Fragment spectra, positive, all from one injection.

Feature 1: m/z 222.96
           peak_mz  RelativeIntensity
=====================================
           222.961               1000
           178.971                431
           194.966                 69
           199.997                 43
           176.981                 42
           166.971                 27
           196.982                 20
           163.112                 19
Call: Likely inorganic or metal-containing ion. Estimated probability 0.80. Eluted at 406 s.

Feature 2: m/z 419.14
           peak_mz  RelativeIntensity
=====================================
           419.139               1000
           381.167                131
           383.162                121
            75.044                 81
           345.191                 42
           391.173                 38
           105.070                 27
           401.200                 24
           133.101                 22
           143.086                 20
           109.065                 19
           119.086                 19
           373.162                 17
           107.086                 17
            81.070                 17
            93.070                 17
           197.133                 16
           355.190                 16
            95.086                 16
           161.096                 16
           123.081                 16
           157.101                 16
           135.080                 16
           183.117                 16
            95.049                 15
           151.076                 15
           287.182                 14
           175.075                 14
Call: By mass alone: 157.101 C12H13+, 143.086 C11H11+, 133.101 C10H13+, 119.086 C9H11+, 109.065 C7H9O+, 107.086 C8H11+, 105.070 C8H9+, 95.086 C7H11+, 95.049 C6H7O+, 93.070 C7H9+, 81.070 C6H9+, 75.044 C3H7O2+. Formula: undetermined. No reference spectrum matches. Eluted at 406 s.

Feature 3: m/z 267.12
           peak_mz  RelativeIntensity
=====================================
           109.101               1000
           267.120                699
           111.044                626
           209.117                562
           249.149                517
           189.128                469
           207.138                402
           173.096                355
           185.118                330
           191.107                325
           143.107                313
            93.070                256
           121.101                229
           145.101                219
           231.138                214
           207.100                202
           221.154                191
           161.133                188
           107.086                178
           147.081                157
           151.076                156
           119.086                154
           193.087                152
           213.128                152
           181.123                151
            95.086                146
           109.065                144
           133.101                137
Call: By mass alone: 143.107 C8H15O2+, 121.101 C9H13+, 111.044 C6H7O2+, 109.101 C8H13+, 107.086 C8H11+, 95.086 C7H11+, 93.070 C7H9+. Formula: undetermined. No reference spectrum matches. Eluted at 407 s.

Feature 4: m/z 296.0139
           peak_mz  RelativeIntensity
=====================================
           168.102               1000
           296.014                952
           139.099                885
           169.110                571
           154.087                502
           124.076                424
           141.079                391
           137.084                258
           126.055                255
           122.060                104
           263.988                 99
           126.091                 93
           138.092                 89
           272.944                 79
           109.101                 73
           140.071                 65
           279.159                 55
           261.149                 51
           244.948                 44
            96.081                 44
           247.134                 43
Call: Formula: undetermined. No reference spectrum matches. Eluted at 410 s.

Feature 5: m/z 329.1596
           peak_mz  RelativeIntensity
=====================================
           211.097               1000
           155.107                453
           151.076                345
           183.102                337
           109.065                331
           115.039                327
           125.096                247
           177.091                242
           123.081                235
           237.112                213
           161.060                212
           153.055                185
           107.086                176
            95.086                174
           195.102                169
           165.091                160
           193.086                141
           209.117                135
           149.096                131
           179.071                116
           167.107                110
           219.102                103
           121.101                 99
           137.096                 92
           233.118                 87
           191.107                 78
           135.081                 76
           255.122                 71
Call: By mass alone: 155.107 C9H15O2+, 153.055 C8H9O3+, 149.096 C10H13O+, 137.096 C9H13O+, 135.081 C9H11O+, 125.096 C8H13O+, 123.081 C8H11O+, 121.101 C9H13+, 115.039 C5H7O3+, 109.065 C7H9O+, 107.086 C8H11+, 95.086 C7H11+. Formula: undetermined. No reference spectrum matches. Eluted at 413 s.

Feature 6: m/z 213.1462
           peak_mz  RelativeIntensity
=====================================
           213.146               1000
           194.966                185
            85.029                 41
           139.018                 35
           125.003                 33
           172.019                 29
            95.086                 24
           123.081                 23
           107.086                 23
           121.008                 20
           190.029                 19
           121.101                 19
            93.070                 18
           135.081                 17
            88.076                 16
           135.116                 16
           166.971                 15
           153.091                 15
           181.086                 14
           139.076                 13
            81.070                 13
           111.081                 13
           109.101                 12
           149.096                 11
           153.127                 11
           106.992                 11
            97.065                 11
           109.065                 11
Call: By mass alone: 135.116 C10H15+. Formula: undetermined. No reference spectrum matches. Eluted at 414 s.

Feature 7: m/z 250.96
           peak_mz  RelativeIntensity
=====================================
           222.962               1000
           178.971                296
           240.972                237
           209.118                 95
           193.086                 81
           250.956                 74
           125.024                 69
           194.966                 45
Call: Likely inorganic or metal-containing ion. Estimated probability 0.80. Eluted at 417 s.

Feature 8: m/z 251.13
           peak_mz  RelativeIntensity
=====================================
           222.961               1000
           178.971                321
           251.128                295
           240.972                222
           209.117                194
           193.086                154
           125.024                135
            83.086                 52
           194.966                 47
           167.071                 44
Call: By mass alone: 83.086 C6H11+. Formula: undetermined. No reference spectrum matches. Eluted at 417 s.

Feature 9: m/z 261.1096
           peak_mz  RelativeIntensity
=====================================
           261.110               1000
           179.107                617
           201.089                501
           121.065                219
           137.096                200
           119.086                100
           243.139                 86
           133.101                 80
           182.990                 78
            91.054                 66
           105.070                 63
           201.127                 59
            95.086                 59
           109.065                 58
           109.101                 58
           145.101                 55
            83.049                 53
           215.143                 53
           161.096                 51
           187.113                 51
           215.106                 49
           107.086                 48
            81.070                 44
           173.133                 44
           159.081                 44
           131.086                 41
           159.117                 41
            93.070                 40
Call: By mass alone: 159.117 C12H15+, 145.101 C11H13+, 137.096 C9H13O+, 133.101 C10H13+, 131.086 C10H11+, 121.065 C8H9O+, 119.086 C9H11+, 109.101 C8H13+, 109.065 C7H9O+, 107.086 C8H11+, 105.070 C8H9+, 95.086 C7H11+, 93.070 C7H9+, 91.054 C7H7+, 83.049 C5H7O+, 81.070 C6H9+. Formula: undetermined. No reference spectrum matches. Eluted at 418 s.

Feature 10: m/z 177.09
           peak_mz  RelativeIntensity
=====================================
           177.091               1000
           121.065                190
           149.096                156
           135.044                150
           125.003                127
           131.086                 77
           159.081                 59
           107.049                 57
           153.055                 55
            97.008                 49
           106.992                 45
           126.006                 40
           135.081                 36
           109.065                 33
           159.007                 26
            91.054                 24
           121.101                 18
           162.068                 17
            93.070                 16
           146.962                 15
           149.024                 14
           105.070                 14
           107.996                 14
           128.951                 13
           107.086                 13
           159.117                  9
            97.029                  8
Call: By mass alone: 149.096 C10H13O+, 135.081 C9H11O+, 131.086 C10H11+, 121.101 C9H13+, 121.065 C8H9O+, 109.065 C7H9O+, 107.086 C8H11+, 107.049 C7H7O+, 105.070 C8H9+, 93.070 C7H9+, 91.054 C7H7+. Formula: undetermined. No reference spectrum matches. Eluted at 421 s.

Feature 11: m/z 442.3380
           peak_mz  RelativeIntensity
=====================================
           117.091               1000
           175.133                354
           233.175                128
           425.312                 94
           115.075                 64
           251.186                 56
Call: By mass alone: 117.091 C6H13O2+. Formula: undetermined. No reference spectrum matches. Eluted at 422 s.

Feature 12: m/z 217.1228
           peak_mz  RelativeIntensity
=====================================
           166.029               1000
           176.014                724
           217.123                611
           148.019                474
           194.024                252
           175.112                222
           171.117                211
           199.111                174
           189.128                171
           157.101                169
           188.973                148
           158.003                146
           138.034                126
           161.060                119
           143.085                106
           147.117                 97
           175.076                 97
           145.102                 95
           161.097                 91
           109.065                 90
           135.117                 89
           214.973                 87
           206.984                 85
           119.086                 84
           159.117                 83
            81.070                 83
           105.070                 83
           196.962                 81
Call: By mass alone: 171.117 C13H15+, 159.117 C12H15+, 157.101 C12H13+, 147.117 C11H15+, 145.102 C11H13+, 143.085 C11H11+, 135.117 C10H15+, 119.086 C9H11+, 105.070 C8H9+, 81.070 C6H9+. Formula: undetermined. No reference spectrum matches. Eluted at 422 s.

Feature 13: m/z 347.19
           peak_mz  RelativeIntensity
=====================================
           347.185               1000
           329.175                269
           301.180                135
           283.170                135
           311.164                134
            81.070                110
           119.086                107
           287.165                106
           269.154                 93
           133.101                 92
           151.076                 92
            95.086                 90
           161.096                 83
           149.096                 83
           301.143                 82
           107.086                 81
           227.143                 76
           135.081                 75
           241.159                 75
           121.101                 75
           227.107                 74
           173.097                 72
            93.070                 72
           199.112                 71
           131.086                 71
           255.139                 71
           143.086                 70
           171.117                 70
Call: Likely calcium adduct ion: CaC16H34NO2Cl+. Estimated probability 0.64. Eluted at 425 s.

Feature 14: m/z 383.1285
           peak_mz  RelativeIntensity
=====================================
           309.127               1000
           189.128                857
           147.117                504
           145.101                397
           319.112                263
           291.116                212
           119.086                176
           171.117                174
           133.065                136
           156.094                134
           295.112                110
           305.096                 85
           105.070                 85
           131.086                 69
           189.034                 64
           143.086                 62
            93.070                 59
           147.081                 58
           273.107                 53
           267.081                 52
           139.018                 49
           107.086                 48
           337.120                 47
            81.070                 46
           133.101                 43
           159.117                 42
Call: By mass alone: 171.117 C13H15+, 147.117 C11H15+, 145.101 C11H13+, 143.086 C11H11+, 131.086 C10H11+, 119.086 C9H11+, 105.070 C8H9+, 93.070 C7H9+. Formula: undetermined. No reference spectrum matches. Eluted at 432 s.

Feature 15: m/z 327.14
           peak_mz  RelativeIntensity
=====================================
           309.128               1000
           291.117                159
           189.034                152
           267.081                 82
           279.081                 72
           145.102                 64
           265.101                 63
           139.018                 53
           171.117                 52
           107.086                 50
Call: By mass alone: 171.117 C13H15+, 145.102 C11H13+, 107.086 C8H11+. Formula: undetermined. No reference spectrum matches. Eluted at 433 s.

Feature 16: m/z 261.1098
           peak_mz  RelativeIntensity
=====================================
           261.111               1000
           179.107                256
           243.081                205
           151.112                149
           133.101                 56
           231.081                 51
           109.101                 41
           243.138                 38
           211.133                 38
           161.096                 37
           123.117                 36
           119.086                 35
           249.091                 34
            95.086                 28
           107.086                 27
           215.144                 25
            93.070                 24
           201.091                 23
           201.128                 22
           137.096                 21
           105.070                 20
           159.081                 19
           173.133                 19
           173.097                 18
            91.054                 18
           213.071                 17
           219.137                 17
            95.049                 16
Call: By mass alone: 151.112 C10H15O+, 137.096 C9H13O+, 133.101 C10H13+, 123.117 C9H15+, 119.086 C9H11+, 109.101 C8H13+, 107.086 C8H11+, 105.070 C8H9+, 95.086 C7H11+, 95.049 C6H7O+, 93.070 C7H9+, 91.054 C7H7+. Formula: undetermined. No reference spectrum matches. Eluted at 439 s.

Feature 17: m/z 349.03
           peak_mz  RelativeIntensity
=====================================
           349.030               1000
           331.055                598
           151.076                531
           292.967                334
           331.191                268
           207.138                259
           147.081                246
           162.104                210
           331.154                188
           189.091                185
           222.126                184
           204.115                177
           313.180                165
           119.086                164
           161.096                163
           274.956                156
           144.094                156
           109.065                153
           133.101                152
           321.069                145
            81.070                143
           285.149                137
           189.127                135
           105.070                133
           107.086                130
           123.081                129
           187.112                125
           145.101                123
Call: By mass alone: 145.101 C11H13+, 133.101 C10H13+, 123.081 C8H11O+, 119.086 C9H11+, 109.065 C7H9O+, 107.086 C8H11+, 105.070 C8H9+, 81.070 C6H9+. Formula: undetermined. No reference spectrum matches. Eluted at 439 s.

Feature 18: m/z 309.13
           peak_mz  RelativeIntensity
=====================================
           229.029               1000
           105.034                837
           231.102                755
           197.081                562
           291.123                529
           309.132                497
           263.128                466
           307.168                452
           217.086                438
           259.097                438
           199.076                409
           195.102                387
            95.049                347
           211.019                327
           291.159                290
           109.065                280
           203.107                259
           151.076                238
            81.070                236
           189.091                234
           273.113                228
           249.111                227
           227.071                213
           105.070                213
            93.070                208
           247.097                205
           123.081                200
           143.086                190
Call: By mass alone: 143.086 C11H11+, 123.081 C8H11O+, 109.065 C7H9O+, 105.070 C8H9+, 95.049 C6H7O+, 93.070 C7H9+, 81.070 C6H9+. Formula: undetermined. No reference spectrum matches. Eluted at 441 s.

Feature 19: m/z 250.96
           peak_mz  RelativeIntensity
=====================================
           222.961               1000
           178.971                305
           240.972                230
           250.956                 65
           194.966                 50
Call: Likely inorganic or metal-containing ion. Estimated probability 0.80. Eluted at 441 s.

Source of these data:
Organism listed for the study: Pseudonitzschia
Acquired on: Q-Exactive
Extract: unfiltered
Material: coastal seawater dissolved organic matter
Setting: coastal seawater site
Study: Pseudonitzschia Metabolomes
